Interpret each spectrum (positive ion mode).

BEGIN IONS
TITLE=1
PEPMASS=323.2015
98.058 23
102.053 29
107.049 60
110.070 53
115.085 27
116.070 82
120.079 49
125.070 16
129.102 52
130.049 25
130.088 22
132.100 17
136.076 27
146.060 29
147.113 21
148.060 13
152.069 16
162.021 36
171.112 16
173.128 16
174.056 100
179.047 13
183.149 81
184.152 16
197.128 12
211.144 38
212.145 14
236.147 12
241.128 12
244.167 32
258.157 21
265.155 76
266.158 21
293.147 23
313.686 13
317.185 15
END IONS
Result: By mass alone: 116.070 C5H10NO2+, 115.085 C5H11N2O+, 102.053 C4H8NO2+. tR 228 s.

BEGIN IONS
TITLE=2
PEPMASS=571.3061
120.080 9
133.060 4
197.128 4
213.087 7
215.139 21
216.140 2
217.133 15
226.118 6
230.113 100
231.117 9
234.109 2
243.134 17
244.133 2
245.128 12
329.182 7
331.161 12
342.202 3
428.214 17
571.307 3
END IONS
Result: Tentatively CCC(C)C(NC(=O)C(N)CCC(=O)O)C(=O)NC(C(=O)N1CCCC1C(=O)NC(CC(N)=O)C(=O)O)C(C)C or a related isomer (C25H42N6O9, [M+H]+). Confidence 0.51. tR 230 s.
Ranked candidates for C25H42N6O9 [M+H]+: 0.13 CCC(C)C(NC(=O)C(N)CCC(=O)O)C(=O)NC(C(=O)N1CCCC1C(=O)NC(CC(N)=O)C(=O)O)C(C)C | 0.87 something else
Annotated peaks: 133.060 C4H9N2O3+ | 215.139 C10H19N2O3+ | 217.133 C13H17N2O+ | 226.118 C10H16N3O3+ | 230.113 C9H16N3O4+ | 571.307 C25H43N6O9+ (precursor)

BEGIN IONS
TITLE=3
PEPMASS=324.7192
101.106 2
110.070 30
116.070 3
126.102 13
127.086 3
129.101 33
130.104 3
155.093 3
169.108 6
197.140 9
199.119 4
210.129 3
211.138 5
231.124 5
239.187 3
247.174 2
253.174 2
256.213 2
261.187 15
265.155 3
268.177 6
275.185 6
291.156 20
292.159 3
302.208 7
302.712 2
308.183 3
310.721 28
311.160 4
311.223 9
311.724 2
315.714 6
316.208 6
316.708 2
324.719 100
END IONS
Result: By mass alone: 116.070 C5H10NO2+, 101.106 C5H13N2+. tR 236 s.

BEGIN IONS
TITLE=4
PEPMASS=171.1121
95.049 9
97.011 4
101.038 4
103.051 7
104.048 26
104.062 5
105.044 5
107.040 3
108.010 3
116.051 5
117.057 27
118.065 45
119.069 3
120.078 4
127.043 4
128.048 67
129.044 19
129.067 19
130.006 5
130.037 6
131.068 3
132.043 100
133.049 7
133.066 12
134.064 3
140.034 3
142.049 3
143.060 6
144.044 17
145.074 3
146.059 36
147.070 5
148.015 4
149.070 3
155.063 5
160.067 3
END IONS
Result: Tentative composition C8H15N2O2+. Some main peaks are unassigned, so the spectrum may be mixed. tR 244 s.

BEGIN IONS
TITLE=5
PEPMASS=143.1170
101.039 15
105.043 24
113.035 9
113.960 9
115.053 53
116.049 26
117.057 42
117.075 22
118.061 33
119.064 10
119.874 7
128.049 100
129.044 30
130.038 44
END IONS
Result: Tentative composition C7H15N2O+. Some main peaks are unassigned, so the spectrum may be mixed. tR 244 s.

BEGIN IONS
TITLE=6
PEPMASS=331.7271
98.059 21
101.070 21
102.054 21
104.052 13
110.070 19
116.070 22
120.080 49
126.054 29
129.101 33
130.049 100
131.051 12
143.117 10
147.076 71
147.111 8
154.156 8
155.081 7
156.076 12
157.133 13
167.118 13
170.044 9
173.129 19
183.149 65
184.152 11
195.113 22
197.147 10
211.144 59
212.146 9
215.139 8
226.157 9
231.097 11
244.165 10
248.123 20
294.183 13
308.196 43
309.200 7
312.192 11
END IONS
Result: By mass alone: 116.070 C5H10NO2+, 102.054 C4H8NO2+, 101.070 C4H9N2O+. tR 268 s.

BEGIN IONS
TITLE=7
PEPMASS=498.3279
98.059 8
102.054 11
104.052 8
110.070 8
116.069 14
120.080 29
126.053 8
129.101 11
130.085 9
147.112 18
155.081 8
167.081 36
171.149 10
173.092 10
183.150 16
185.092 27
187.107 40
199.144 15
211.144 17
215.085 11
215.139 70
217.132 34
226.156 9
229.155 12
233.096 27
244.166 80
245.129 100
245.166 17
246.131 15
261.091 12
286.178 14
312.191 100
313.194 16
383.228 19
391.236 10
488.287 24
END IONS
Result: By mass alone: 116.069 C5H10NO2+, 102.054 C4H8NO2+. tR 277 s.

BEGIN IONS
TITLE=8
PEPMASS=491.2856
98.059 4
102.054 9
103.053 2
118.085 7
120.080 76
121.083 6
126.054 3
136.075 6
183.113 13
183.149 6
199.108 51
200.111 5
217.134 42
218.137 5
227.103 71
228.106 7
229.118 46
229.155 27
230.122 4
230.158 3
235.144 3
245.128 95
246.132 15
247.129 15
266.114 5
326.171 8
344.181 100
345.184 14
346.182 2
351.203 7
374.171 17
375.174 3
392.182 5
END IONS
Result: Tentatively tyrosyl-l-valyl-l-prolyl-l-leucine, CC(C)CC(NC(=O)C1CCCN1C(=O)C(NC(=O)C(N)Cc1ccc(O)cc1)C(C)C)C(=O)O or a related isomer (C25H38N4O6, [M+H]+). A better scan would help confirm this. Confidence 0.51. tR 292 s.
Ranked candidates for C25H38N4O6 [M+H]+: 0.33 tyrosyl-l-valyl-l-prolyl-l-leucine, CC(C)CC(NC(=O)C1CCCN1C(=O)C(NC(=O)C(N)Cc1ccc(O)cc1)C(C)C)C(=O)O | 0.06 CCC(C)C(NC(=O)C1CCCN1C(=O)C(NC(=O)C(N)Cc1ccc(O)cc1)C(C)C)C(=O)O (in silico) | 0.61 something else
Annotated peaks: 98.059 C5H8NO+ | 102.054 C4H8NO2+ | 118.085 C5H12NO2+ | 136.075 C8H10NO+ | 183.113 C9H15N2O2+ | 183.149 C10H19N2O+ | 199.108 C9H15N2O3+ | 217.134 C13H17N2O+ | 227.103 C10H15N2O4+ | 229.118 C10H17N2O4+ | 229.155 C11H21N2O3+ | 374.171 C19H24N3O5+ | 392.182 C19H26N3O6+ loss of C6H13N

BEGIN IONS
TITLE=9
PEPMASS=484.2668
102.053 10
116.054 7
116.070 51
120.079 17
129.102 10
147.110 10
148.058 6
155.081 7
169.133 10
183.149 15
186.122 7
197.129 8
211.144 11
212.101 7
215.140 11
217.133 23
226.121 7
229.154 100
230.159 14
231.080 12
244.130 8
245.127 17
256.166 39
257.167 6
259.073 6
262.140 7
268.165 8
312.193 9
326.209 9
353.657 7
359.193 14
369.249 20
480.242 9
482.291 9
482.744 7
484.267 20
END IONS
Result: By mass alone: 147.110 C6H15N2O2+, 116.070 C5H10NO2+, 102.053 C4H8NO2+. tR 300 s.

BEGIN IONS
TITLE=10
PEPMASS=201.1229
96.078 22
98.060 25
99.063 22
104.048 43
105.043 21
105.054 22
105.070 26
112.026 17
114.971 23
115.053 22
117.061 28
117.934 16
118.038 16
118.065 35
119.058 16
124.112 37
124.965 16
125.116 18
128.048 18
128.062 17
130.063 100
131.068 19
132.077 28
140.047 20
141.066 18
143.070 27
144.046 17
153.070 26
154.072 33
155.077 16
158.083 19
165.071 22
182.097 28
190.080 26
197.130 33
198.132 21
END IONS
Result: Formula candidates: C9H17N2O3+ (59% of fragment height). tR 303 s.

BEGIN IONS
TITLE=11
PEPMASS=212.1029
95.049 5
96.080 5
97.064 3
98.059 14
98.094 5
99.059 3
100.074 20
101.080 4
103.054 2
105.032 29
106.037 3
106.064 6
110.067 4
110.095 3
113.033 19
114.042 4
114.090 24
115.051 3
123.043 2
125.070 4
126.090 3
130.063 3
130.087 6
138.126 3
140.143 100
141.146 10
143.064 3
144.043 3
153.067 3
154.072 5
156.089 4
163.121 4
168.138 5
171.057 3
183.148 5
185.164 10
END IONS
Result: By mass alone: 113.033 C4H5N2O2+, 98.094 C6H12N+. tR 304 s.

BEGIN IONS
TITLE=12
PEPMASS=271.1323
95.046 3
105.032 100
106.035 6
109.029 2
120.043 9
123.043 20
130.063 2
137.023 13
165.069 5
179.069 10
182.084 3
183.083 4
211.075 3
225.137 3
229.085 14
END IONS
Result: Tentative composition C15H20NaO3+. Confidence 0.51. tR 319 s.
Annotated peaks: 123.043 C7H7O2+ | 137.023 C7H5O3+ | 165.069 C13H9+ | 179.069 C10H11O3+ loss of C5H9Na

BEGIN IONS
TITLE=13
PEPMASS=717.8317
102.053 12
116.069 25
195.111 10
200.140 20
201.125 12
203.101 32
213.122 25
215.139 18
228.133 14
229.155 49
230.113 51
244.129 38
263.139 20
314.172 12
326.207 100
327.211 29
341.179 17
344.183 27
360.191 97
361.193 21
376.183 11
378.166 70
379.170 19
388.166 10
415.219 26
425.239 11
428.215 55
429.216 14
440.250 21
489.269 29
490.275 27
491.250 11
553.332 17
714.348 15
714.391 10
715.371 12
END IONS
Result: By mass alone: 116.069 C5H10NO2+, 102.053 C4H8NO2+. tR 321 s.

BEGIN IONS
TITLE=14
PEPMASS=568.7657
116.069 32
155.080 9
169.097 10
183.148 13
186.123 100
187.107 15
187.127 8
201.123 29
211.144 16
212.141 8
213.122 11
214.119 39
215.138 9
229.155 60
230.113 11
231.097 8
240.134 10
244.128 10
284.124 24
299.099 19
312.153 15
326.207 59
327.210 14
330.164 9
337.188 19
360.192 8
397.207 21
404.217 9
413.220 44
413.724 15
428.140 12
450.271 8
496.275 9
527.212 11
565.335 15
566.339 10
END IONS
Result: By mass alone: 116.069 C5H10NO2+. tR 325 s.

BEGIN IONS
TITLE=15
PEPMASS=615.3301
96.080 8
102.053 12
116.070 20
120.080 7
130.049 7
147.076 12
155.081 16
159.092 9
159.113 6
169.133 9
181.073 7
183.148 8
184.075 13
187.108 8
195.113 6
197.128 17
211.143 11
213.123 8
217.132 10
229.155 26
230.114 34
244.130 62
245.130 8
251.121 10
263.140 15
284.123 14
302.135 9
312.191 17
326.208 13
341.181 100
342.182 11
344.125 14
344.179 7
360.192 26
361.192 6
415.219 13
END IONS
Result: By mass alone: 116.070 C5H10NO2+, 102.053 C4H8NO2+. tR 327 s.

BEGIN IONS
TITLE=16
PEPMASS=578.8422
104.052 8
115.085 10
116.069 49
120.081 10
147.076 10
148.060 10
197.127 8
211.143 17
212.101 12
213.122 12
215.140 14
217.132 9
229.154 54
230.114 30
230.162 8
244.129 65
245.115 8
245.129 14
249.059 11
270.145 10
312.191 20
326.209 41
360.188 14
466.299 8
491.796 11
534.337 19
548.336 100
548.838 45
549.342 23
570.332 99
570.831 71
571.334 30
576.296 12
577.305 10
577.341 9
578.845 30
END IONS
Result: By mass alone: 116.069 C5H10NO2+, 115.085 C5H11N2O+. tR 329 s.

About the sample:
Species: Photorhabdus or Xenorhabdus
Acquired on: impact
Preparation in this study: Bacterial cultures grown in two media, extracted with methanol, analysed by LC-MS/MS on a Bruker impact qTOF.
Extract: methanol
Method: Bruker impact qTOF LC-MS/MS
Material: bacterial culture extract
Study: PhotoXeno Thai screen
Keywords: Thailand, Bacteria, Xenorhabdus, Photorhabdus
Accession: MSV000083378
